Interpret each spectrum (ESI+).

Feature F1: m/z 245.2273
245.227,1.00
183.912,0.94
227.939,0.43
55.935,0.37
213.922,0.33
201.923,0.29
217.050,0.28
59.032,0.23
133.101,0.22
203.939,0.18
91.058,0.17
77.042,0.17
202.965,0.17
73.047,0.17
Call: Tentative composition C18H29+. This ion alone may not settle the call. Much of the strong signal is not assigned to this ion. The spectrum may be mixed. Eluted at 43 s. Energy setting: 40.

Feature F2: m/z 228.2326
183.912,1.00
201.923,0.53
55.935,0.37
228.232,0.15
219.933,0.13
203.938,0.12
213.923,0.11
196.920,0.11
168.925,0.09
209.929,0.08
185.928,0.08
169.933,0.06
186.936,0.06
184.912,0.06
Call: Reads as inorganic or metal-containing ion. Confidence 0.80. The spectrum may be mixed. Eluted at 42 s. Energy setting: 40.

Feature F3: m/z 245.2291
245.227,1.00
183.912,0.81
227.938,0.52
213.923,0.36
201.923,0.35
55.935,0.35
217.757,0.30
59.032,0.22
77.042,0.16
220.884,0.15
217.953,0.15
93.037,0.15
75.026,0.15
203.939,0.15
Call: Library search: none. No formula scored well. The spectrum may be mixed. Eluted at 42 s. Energy setting: 40.

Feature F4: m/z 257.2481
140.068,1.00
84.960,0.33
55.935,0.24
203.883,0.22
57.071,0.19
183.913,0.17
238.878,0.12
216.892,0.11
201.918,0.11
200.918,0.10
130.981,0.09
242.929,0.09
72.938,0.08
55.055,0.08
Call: Tentative composition C16H33O2+. A better scan would help confirm this. Much of the strong signal is not assigned to this ion. The spectrum may be mixed. Eluted at 43 s. Energy setting: 40.

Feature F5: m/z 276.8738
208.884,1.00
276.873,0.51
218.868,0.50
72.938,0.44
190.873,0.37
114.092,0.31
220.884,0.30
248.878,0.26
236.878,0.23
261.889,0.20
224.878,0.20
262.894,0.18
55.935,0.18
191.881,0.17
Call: Reads as inorganic or metal-containing ion. Confidence 0.80. The spectrum may be mixed. Eluted at 43 s. Energy setting: 40.

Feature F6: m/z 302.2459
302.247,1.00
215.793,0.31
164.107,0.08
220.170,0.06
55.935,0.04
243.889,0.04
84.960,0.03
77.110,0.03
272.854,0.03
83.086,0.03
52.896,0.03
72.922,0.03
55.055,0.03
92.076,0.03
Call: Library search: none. No formula scored well. Low-mass fragments fit 83.086 C6H11+, 55.055 C4H7+. Eluted at 43 s. Energy setting: 40.

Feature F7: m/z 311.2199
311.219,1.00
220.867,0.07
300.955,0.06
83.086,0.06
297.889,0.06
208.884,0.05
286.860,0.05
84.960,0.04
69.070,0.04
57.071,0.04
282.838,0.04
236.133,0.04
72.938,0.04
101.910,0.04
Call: The ion is C16H32NaO4+. This ion alone may not settle the call. Eluted at 43 s. Energy setting: 40.

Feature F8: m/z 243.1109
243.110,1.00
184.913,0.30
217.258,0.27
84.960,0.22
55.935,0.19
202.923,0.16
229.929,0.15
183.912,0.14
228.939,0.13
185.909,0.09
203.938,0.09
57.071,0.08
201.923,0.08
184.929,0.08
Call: The ion is C12H16N2NaO2+. This ion alone may not settle the call. Much of the strong signal is not assigned to this ion. The spectrum may be mixed. Eluted at 43 s. Energy setting: 40.

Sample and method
Species: Triticum aestivum
MS platform: Thermo Q Exactive HF-X Orbitrap
This injection: strain: Zhoumai 22; method: positive polarity, C18; material: grain; extract: 80% methanol; cultivar: ZM22; chromatography: Reversed phase; Thermo Hypersil GOLD C18 (100 x 2.1mm, 1.9um)
Dataset: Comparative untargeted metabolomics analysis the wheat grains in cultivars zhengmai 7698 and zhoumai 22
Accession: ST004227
